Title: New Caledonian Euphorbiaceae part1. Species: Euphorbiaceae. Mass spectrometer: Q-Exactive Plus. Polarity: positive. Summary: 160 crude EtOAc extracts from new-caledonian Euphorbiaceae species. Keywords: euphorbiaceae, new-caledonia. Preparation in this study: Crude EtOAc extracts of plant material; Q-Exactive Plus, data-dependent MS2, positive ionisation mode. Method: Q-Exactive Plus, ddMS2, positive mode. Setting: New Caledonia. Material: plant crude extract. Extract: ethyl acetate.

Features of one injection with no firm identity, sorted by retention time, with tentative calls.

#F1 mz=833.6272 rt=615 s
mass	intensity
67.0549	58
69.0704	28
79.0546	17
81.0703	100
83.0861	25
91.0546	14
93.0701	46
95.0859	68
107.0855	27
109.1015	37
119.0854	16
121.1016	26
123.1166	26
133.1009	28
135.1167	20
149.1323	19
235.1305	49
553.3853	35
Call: Low-mass fragments fit 149.1323 C11H17+, 123.1166 C9H15+, 119.0854 C9H11+, 109.1015 C8H13+, 107.0855 C8H11+, 95.0859 C7H11+, 93.0701 C7H9+, 91.0546 C7H7+, 83.0861 C6H11+, 81.0703 C6H9+, 79.0546 C6H7+, 69.0704 C5H9+, 67.0549 C5H7+.

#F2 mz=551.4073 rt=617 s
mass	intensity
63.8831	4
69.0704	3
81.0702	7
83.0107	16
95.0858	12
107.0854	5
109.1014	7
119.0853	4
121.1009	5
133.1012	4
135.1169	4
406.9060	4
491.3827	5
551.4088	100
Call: Low-mass fragments fit 119.0853 C9H11+, 109.1014 C8H13+, 107.0854 C8H11+, 95.0858 C7H11+, 81.0702 C6H9+, 69.0704 C5H9+.

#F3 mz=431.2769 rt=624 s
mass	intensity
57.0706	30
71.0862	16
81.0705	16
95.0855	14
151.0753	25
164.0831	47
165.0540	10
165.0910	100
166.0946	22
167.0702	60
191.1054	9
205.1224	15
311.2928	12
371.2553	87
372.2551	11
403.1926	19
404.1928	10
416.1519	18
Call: Low-mass fragments fit 95.0855 C7H11+, 81.0705 C6H9+, 71.0862 C5H11+, 57.0706 C4H9+.

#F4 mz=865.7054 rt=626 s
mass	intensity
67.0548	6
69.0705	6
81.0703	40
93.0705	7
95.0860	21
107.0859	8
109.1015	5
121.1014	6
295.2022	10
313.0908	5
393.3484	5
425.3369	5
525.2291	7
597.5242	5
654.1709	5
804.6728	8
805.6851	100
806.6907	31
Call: Low-mass fragments fit 109.1015 C8H13+, 107.0859 C8H11+, 95.0860 C7H11+, 93.0705 C7H9+, 81.0703 C6H9+, 69.0705 C5H9+, 67.0548 C5H7+.

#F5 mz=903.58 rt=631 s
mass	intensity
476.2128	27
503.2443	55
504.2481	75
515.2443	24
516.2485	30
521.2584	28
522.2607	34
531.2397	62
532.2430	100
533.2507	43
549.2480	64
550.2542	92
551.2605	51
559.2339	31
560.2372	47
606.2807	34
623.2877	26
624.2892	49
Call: No annotation.

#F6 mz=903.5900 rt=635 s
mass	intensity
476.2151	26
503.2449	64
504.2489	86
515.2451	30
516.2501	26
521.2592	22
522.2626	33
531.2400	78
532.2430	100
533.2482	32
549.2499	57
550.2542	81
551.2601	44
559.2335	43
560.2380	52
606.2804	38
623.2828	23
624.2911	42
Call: No annotation.

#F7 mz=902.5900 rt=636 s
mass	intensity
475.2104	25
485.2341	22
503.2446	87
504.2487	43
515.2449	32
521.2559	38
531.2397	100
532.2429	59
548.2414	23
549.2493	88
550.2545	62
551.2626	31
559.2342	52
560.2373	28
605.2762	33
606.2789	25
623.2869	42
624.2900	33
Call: Unknown.

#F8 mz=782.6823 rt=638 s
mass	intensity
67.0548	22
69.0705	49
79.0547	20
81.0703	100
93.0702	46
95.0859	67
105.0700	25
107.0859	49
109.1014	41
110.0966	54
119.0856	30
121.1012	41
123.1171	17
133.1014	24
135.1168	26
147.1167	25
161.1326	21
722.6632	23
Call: Low-mass fragments fit 161.1326 C12H17+, 123.1171 C9H15+, 119.0856 C9H11+, 110.0966 C7H12N+, 109.1014 C8H13+, 107.0859 C8H11+, 105.0700 C8H9+, 95.0859 C7H11+, 93.0702 C7H9+, 81.0703 C6H9+, 79.0547 C6H7+, 69.0705 C5H9+, 67.0548 C5H7+.

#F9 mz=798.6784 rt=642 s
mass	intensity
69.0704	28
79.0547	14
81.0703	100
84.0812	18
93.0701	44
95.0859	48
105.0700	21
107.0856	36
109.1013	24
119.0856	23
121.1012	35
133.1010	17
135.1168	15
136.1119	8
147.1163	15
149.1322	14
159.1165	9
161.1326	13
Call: Low-mass fragments fit 161.1326 C12H17+, 159.1165 C12H15+, 149.1322 C11H17+, 136.1119 C9H14N+, 119.0856 C9H11+, 109.1013 C8H13+, 107.0856 C8H11+, 105.0700 C8H9+, 95.0859 C7H11+, 93.0701 C7H9+, 84.0812 C5H10N+, 81.0703 C6H9+, 79.0547 C6H7+, 69.0704 C5H9+. Often a marker: 84.0812 (lysine or pipecolate immonium); isomers are possible.

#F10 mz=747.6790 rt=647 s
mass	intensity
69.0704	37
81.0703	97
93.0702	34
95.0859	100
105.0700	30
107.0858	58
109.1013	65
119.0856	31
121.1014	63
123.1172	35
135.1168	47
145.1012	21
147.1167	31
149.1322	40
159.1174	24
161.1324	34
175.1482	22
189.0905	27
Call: Low-mass fragments fit 161.1324 C12H17+, 159.1174 C12H15+, 149.1322 C11H17+, 145.1012 C11H13+, 123.1172 C9H15+, 119.0856 C9H11+, 109.1013 C8H13+, 107.0858 C8H11+, 105.0700 C8H9+, 95.0859 C7H11+, 93.0702 C7H9+, 81.0703 C6H9+, 69.0704 C5H9+.

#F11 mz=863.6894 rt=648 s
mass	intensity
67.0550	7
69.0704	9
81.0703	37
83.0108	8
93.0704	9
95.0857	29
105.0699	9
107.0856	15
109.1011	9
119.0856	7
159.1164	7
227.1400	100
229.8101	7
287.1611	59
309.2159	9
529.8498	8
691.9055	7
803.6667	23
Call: Low-mass fragments fit 159.1164 C12H15+, 119.0856 C9H11+, 109.1011 C8H13+, 107.0856 C8H11+, 105.0699 C8H9+, 95.0857 C7H11+, 93.0704 C7H9+, 81.0703 C6H9+, 69.0704 C5H9+, 67.0550 C5H7+.

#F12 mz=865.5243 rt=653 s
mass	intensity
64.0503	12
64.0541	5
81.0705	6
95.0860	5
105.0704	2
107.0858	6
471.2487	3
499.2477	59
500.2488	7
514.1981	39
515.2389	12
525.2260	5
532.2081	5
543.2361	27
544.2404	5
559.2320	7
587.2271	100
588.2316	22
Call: Low-mass fragments fit 107.0858 C8H11+, 81.0705 C6H9+.

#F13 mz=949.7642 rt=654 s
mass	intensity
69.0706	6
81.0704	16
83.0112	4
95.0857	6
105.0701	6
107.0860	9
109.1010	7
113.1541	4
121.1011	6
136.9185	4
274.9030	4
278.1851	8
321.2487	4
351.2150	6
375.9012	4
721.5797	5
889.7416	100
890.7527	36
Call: Low-mass fragments fit 109.1010 C8H13+, 107.0860 C8H11+, 105.0701 C8H9+, 95.0857 C7H11+, 81.0704 C6H9+, 69.0706 C5H9+.

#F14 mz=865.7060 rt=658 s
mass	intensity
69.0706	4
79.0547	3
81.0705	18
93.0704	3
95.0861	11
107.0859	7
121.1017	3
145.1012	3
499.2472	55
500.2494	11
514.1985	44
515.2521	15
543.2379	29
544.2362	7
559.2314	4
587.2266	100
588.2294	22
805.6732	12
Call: Low-mass fragments fit 107.0859 C8H11+, 95.0861 C7H11+, 81.0705 C6H9+.

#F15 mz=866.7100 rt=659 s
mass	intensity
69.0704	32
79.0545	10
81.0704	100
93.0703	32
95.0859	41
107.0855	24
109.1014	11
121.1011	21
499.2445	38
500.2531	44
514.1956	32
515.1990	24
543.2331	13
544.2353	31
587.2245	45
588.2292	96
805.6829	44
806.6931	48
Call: Low-mass fragments fit 109.1014 C8H13+, 107.0855 C8H11+, 95.0859 C7H11+, 93.0703 C7H9+, 81.0704 C6H9+, 79.0545 C6H7+, 69.0704 C5H9+.

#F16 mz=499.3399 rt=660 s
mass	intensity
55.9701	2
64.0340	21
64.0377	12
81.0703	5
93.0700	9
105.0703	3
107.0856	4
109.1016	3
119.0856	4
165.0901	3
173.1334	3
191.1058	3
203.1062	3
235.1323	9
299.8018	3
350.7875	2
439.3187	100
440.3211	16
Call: Low-mass fragments fit 93.0700 C7H9+.

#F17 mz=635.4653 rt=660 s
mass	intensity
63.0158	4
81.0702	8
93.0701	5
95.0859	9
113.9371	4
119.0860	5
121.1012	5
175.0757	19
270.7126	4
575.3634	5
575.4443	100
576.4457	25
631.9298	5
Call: Low-mass fragments fit 95.0859 C7H11+, 81.0702 C6H9+.
